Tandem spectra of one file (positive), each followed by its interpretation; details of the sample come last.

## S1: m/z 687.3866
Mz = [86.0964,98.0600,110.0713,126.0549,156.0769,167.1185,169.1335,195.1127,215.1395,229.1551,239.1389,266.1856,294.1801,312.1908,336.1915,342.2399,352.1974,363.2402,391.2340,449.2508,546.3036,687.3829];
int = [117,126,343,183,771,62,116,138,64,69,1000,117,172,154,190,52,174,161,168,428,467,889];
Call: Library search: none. No formula scored well. Small ions: 167.1185 C9H15N2O+, 86.0964 C5H12N+. Eluted at 2.3 min.

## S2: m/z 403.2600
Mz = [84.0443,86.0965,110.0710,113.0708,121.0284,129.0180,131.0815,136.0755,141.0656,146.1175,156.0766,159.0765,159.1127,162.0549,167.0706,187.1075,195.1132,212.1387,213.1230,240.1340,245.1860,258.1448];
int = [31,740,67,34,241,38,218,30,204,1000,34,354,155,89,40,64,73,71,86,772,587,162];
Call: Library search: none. No formula scored well. Small ions: 141.0656 C6H9N2O2+, 131.0815 C5H11N2O2+, 110.0710 C5H8N3+, 86.0965 C5H12N+. Possible markers: 86.0965 (leucine or isoleucine immonium). Eluted at 2.5 min.

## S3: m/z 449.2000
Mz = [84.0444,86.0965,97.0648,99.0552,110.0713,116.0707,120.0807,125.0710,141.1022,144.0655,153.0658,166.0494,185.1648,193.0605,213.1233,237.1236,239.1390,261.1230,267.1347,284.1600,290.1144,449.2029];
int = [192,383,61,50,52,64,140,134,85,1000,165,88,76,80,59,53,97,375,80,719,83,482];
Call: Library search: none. No formula scored well. Small ions: 144.0655 C6H10NO3+, 120.0807 C8H10N+, 116.0707 C5H10NO2+, 86.0965 C5H12N+, 84.0444 C4H6NO+. Possible markers: 86.0965 (leucine or isoleucine immonium), 84.0444 (glutamate or glutamine fragment). Eluted at 2.6 min.

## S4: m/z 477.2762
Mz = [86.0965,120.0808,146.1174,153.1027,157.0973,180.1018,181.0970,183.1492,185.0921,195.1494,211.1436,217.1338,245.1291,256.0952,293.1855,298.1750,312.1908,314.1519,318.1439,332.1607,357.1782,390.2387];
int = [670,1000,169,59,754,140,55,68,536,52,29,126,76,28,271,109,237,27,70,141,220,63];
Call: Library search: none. No formula scored well. Small ions: 153.1027 C8H13N2O+, 120.0808 C8H10N+, 86.0965 C5H12N+. Possible markers: 120.0808 (phenylalanine immonium), 86.0965 (leucine or isoleucine immonium). Eluted at 3.0 min.

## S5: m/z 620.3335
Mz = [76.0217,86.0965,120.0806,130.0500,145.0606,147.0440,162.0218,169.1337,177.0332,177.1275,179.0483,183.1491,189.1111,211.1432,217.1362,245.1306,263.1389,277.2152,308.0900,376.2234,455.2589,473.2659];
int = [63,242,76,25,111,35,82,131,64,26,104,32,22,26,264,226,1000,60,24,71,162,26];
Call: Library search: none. No formula scored well. Small ions: 145.0606 C5H9N2O3+, 120.0806 C8H10N+, 86.0965 C5H12N+. Possible markers: 86.0965 (leucine or isoleucine immonium). Eluted at 3.4 min.

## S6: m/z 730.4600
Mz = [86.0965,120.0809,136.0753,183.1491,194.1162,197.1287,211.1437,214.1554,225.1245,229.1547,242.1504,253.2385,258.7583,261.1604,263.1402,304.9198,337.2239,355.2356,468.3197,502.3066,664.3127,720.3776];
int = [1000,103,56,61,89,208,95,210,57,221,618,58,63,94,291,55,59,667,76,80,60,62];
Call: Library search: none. No formula scored well. Small ions: 120.0809 C8H10N+, 86.0965 C5H12N+. Possible markers: 86.0965 (leucine or isoleucine immonium). Eluted at 3.5 min.

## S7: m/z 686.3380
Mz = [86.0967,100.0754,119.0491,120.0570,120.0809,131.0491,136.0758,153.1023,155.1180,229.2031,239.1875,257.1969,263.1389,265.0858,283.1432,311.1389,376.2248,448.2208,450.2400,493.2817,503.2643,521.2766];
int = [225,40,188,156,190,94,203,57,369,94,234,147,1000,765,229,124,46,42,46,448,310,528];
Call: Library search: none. No formula scored well. Small ions: 120.0809 C8H10N+, 86.0967 C5H12N+. Possible markers: 120.0809 (phenylalanine immonium), 86.0967 (leucine or isoleucine immonium). Eluted at 3.5 min.

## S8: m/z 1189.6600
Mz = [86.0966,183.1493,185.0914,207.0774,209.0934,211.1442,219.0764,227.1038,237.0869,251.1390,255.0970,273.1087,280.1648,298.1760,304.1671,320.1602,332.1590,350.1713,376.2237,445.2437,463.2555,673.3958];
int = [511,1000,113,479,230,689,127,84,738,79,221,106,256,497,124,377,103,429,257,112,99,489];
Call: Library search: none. No formula scored well. Small ions: 86.0966 C5H12N+. Possible markers: 86.0966 (leucine or isoleucine immonium). Eluted at 3.7 min.

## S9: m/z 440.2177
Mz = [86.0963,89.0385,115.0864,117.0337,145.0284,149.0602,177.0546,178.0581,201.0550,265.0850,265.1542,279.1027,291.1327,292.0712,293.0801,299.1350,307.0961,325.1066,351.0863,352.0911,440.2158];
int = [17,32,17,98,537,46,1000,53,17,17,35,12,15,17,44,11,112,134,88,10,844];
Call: Likely formula C24H29N3O5 ([M+H]+, ion C24H30N3O5+). Confidence 0.88. Eluted at 3.8 min.
Candidates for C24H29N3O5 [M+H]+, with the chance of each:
0.34 CCN1CCN(c2ccc(NC(=O)COC(=O)C=Cc3ccc(O)c(OC)c3)cc2)CC1
0.66 none of these
Annotated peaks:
117.0337: C8H5O+
145.0284: C9H5O2+
149.0602: C9H9O2+
177.0546: C10H9O3+
293.0801: C18H13O4+
307.0961: C19H15O4+
325.1066: C19H17O5+
440.2158: precursor

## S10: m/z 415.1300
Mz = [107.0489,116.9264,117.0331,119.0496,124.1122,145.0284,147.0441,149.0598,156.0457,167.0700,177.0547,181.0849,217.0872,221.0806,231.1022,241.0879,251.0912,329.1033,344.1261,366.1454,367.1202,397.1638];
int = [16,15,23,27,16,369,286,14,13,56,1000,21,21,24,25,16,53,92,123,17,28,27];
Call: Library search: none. Formula candidates: C22H24O6P+ (86% of fragment height); C24H19N2O5+ (92% of fragment height). If right, neutral C22H23O6P, [M+H]+. Assuming C22H24O6P+: main product ions: 177.0547 C10H9O3+, 167.0700 C9H11O3+, 147.0441 C9H7O2+, 145.0284 C9H5O2+. Eluted at 3.9 min.

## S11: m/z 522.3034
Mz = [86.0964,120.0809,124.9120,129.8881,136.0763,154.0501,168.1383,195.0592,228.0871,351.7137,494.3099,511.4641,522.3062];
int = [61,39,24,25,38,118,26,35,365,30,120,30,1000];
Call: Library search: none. Formula candidates: C26H45NNaO8+ (71% of fragment height). Losses from the precursor: CO to 494.3099. Small ions: 154.0501 C7H8NO3+, 136.0763 C8H10NO+, 120.0809 C8H10N+, 86.0964 C5H12N+. Possible markers: 86.0964 (leucine or isoleucine immonium). Eluted at 3.9 min.

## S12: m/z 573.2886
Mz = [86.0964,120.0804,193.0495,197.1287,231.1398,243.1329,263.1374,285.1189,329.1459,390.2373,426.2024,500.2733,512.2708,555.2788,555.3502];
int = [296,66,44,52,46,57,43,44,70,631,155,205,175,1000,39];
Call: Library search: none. Formula candidates: C27H42N4NaO8+ (93% of fragment height). Losses from the precursor: H2O to 555.2788. Small ions: 120.0804 C8H10N+, 86.0964 C5H12N+. Possible markers: 86.0964 (leucine or isoleucine immonium). Eluted at 4.0 min.

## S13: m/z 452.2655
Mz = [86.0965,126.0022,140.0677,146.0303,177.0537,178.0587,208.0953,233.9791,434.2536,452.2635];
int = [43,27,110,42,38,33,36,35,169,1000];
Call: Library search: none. No formula scored well. Losses from the precursor: H2O to 434.2536. Small ions: 86.0965 C5H12N+. Possible markers: 86.0965 (leucine or isoleucine immonium). Eluted at 4.2 min.

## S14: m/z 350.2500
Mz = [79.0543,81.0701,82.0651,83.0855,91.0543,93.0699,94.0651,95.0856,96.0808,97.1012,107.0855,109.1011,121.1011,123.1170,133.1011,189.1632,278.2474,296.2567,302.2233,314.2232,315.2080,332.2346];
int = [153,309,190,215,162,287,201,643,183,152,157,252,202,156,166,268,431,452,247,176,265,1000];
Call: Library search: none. No formula scored well. Small ions: 133.1011 C10H13+, 123.1170 C9H15+, 121.1011 C9H13+, 109.1011 C8H13+, 107.0855 C8H11+, 97.1012 C7H13+, 96.0808 C6H10N+, 95.0856 C7H11+, 94.0651 C6H8N+, 93.0699 C7H9+, 91.0543 C7H7+, 83.0855 C6H11+, 82.0651 C5H8N+, 81.0701 C6H9+, 79.0543 C6H7+. Possible markers: 91.0543 (benzyl or tropylium). Eluted at 4.4 min.

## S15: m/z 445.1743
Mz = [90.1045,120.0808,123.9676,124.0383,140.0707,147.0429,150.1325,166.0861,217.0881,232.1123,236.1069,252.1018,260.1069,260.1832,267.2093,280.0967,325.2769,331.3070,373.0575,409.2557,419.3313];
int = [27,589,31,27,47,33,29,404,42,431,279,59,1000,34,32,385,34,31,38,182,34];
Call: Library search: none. Formula candidates: C26H25N2O5+ (69% of fragment height). Small ions: 120.0808 C8H10N+. Possible markers: 120.0808 (phenylalanine immonium). Eluted at 4.5 min.

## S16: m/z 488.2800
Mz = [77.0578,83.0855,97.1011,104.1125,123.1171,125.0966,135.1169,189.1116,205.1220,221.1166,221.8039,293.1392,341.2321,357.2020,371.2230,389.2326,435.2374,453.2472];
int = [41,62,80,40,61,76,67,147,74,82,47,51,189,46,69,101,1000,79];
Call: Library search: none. No formula scored well. Small ions: 135.1169 C10H15+, 125.0966 C8H13O+, 123.1171 C9H15+, 97.1011 C7H13+, 83.0855 C6H11+. Eluted at 4.5 min.

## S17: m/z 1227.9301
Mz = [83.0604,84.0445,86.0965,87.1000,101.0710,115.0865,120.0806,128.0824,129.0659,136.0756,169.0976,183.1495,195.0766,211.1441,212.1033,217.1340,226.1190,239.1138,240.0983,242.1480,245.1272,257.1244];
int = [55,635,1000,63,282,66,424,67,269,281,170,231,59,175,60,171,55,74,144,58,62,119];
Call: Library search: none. No formula scored well. Small ions: 129.0659 C5H9N2O2+, 120.0806 C8H10N+, 115.0865 C5H11N2O+, 101.0710 C4H9N2O+, 86.0965 C5H12N+, 84.0445 C4H6NO+, 83.0604 C4H7N2+. Possible markers: 120.0806 (phenylalanine immonium), 86.0965 (leucine or isoleucine immonium), 84.0445 (glutamate or glutamine fragment). Eluted at 5.1 min.

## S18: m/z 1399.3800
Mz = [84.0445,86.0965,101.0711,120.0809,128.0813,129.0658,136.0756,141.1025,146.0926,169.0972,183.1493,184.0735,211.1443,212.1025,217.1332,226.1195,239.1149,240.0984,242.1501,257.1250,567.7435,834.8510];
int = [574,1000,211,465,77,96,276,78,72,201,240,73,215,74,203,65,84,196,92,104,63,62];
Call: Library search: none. No formula scored well. Small ions: 141.1025 C7H13N2O+, 129.0658 C5H9N2O2+, 128.0813 C5H10N3O+, 120.0809 C8H10N+, 101.0711 C4H9N2O+, 86.0965 C5H12N+, 84.0445 C4H6NO+. Possible markers: 120.0809 (phenylalanine immonium), 84.0445 (glutamate or glutamine fragment). Eluted at 5.1 min.

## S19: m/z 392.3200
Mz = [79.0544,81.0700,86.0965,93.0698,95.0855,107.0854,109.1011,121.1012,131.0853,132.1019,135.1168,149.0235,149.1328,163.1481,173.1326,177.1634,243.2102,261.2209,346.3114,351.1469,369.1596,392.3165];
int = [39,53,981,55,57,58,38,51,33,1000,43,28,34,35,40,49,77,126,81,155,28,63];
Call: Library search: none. No formula scored well. Small ions: 121.1012 C9H13+, 107.0854 C8H11+, 95.0855 C7H11+, 93.0698 C7H9+, 86.0965 C5H12N+, 81.0700 C6H9+. Possible markers: 86.0965 (leucine or isoleucine immonium). Eluted at 5.3 min.

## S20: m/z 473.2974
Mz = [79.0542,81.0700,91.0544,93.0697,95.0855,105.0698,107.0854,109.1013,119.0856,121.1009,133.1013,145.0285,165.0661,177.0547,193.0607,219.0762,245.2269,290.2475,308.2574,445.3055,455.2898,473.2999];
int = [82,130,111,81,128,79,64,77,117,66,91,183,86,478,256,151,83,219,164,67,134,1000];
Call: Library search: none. Formula candidates: C25H42N2NaO5+ (100% of fragment height). Small ions: 133.1013 C10H13+, 121.1009 C9H13+, 119.0856 C9H11+, 109.1013 C8H13+, 107.0854 C8H11+, 105.0698 C8H9+, 95.0855 C7H11+, 93.0697 C7H9+, 91.0544 C7H7+, 81.0700 C6H9+, 79.0542 C6H7+. Possible markers: 91.0544 (benzyl or tropylium). Eluted at 5.4 min.

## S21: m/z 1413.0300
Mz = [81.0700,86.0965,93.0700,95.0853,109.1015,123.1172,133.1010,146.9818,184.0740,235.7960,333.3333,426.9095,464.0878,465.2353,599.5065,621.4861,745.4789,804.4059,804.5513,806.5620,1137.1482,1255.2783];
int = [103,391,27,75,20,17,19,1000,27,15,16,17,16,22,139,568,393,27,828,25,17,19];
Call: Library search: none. No formula scored well. Small ions: 95.0853 C7H11+, 86.0965 C5H12N+, 81.0700 C6H9+. Eluted at 5.6 min.

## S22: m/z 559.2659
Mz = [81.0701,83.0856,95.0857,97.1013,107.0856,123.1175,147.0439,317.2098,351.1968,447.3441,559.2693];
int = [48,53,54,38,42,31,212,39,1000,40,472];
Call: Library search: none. Formula candidates: C32H40NaO7+ (94% of fragment height). Small ions: 95.0857 C7H11+, 83.0856 C6H11+. Eluted at 5.8 min.

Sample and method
Sample origin: Zea mays, Bacillus subtilis
Mass spectrometer: Q-Exactive
Preparation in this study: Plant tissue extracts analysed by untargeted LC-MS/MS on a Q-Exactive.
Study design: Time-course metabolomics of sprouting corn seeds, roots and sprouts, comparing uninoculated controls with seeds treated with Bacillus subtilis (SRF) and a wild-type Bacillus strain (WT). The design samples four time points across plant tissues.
This injection: material: seed; time: time point T1
Study: Corn Time Laps II
